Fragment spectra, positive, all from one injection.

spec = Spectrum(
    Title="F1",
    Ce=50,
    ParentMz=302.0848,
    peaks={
    125.035: 100,
    70.065: (87, "C4H8N+"),
    126.055: (27, "C6H8NO2+"),
    159.988: (24, "C4H2NO6+"),
    158.988: 23,
    100.039: (22, "C4H6NO2+"),
    153.029: 20,
    84.081: (18, "C5H10N+"),
    170.043: (16, "C5H9NNaO4+"),
    131.974: 12,
    132.969: 11,
    73.028: (11, "C3H5O2+"),
    116.966: 10,
    222.007: 10,
    111.055: 9,
    84.044: (9, "C4H6NO+"),
    56.965: 9,
    172.028: 9,
    83.060: 9,
    85.028: (8, "C4H5O2+"),
    86.060: (8, "C4H8NO+"),
    57.033: (8, "C3H5O+"),
    89.964: 8,
    90.948: 8,
    195.988: 7,
    115.982: 6,
    273.986: 6,
    95.061: 6,
    113.964: 6,
    82.029: (5, "C4H4NO+"),
    169.993: (5, "C2H4NO8+"),
    72.081: (5, "C4H10N+"),
    69.033: (5, "C4H5O+"),
    122.060: (5, "C7H8NO+"),
    114.066: 5,
    139.050: 5
}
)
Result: Likely formula C10H17NO8 ([M+Na]+, ion C10H17NNaO8+). A better scan would help confirm this. Estimated probability 0.90.

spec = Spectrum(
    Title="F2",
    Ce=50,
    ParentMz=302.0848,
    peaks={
    70.065: (100, "C4H8N+"),
    125.035: 58,
    159.988: (35, "C4H2NO6+"),
    158.988: 30,
    126.055: (24, "C6H8NO2+"),
    170.042: (21, "C5H9NNaO4+"),
    84.081: (16, "C5H10N+"),
    153.029: 13,
    100.039: (12, "C4H6NO2+"),
    132.969: 11,
    56.965: 10,
    73.028: (10, "C3H5O2+"),
    172.028: 10,
    72.081: (10, "C4H10N+"),
    140.107: (10, "C8H14NO+"),
    84.044: (9, "C4H6NO+"),
    111.055: 9,
    57.034: (9, "C3H5O+"),
    139.050: 9,
    131.974: 8,
    195.988: 8,
    116.966: 7,
    83.060: 7,
    87.044: (6, "C4H7O2+"),
    90.948: 6,
    72.937: 6,
    86.060: (6, "C4H8NO+"),
    95.060: 6,
    213.999: 6,
    98.060: (5, "C5H8NO+"),
    99.055: 5,
    100.076: (5, "C5H10NO+"),
    222.007: 5,
    56.049: (5, "C3H6N+"),
    126.984: 5,
    144.995: 5
}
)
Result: Likely formula C10H17NO8 ([M+Na]+, ion C10H17NNaO8+). A better scan would help confirm this. Estimated probability 0.90.

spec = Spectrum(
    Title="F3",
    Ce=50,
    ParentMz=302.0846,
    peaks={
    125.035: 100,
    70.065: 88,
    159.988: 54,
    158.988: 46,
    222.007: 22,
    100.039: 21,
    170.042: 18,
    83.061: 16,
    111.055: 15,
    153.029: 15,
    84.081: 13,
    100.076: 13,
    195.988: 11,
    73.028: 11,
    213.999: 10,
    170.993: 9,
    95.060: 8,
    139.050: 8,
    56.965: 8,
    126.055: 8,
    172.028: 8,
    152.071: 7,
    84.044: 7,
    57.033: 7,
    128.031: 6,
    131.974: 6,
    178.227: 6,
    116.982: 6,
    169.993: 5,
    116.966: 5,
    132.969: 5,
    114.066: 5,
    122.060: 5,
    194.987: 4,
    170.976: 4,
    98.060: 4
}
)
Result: Composition C10H17NNaO8+; not identified further. A better scan would help confirm this. Much of the strong signal is not assigned to this ion.

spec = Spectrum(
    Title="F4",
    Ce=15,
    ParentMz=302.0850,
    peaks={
    302.085: (100, "C10H17NNaO8+ precursor"),
    170.043: (39, "C5H9NNaO4+"),
    152.032: (6, "C5H7NNaO3+"),
    173.042: (3, "C5H10NaO5+"),
    153.030: 2,
    241.995: 2,
    202.010: 2
}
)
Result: Likely formula C10H17NO8 ([M+Na]+, ion C10H17NNaO8+). Estimated probability 0.81.
Structure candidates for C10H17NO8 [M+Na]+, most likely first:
- CC(=O)NC(COC1OCC(O)C(O)C1O)C(=O)O (in silico) (0.14)
- other (0.86)

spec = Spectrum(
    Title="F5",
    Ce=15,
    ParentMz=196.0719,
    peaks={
    121.040: (100, "C6H5N2O+"),
    196.072: (11, "C8H10N3O3+ precursor")
}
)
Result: Likely formula C8H9N3O3 ([M+H]+, ion C8H10N3O3+). Estimated probability 0.88.

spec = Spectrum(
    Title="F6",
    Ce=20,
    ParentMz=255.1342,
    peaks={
    255.134: (100, "C12H19N2O4+ precursor"),
    210.113: (34, "C11H16NO3+"),
    126.055: (6, "C6H8NO2+"),
    134.027: 5,
    192.102: (5, "C11H14NO2+"),
    130.087: (3, "C6H12NO2+"),
    212.035: 3,
    84.081: (3, "C5H10N+"),
    143.002: 2,
    161.012: 2,
    140.082: 2,
    194.977: 2,
    123.067: 2
}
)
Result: Likely formula C12H18N2O4 ([M+H]+, ion C12H19N2O4+). Likely class: Carboxylic acids and derivatives. Estimated probability 0.90.
Structure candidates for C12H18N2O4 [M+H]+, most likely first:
- Pyridosine, Cc1cc(=O)c(O)cn1CCCCC(N)C(=O)O (0.30)
- Cc1c(O)c(=O)ccn1CCCCC(N)C(=O)O (0.12)
- Furosine, NC(CCCCNCC(=O)c1ccco1)C(=O)O (0.03)
- other (0.55)

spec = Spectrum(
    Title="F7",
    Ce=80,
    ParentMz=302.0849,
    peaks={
    100.039: (100, "C4H6NO2+"),
    70.065: (83, "C4H8N+"),
    56.965: 58,
    116.966: 38,
    125.035: 35,
    126.055: (33, "C6H8NO2+"),
    90.948: 27,
    54.034: (25, "C3H4N+"),
    117.966: 23,
    55.018: (19, "C3H3O+"),
    82.029: (18, "C4H4NO+"),
    72.937: 18,
    84.081: (12, "C5H10N+"),
    57.034: (11, "C3H5O+"),
    83.060: 10,
    56.049: (10, "C3H6N+"),
    84.044: (10, "C4H6NO+"),
    68.049: (9, "C4H6N+"),
    80.049: (8, "C5H6N+"),
    159.988: (8, "C4H2NO6+"),
    55.054: (7, "C4H7+"),
    91.054: (7, "C7H7+"),
    55.934: 7,
    53.039: (6, "C4H5+"),
    98.955: 6,
    96.044: (5, "C5H6NO+"),
    95.049: (5, "C6H7O+"),
    89.964: 4
}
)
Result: Likely formula C10H17NO8 ([M+Na]+, ion C10H17NNaO8+). A better scan would help confirm this. Estimated probability 0.90.

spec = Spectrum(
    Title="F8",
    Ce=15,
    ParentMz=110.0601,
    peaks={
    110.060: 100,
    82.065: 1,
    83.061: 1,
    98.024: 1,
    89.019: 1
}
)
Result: Likely formula C6H7NO ([M+H]+, ion C6H8NO+).

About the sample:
Organism listed for the study: Homo sapiens
Study: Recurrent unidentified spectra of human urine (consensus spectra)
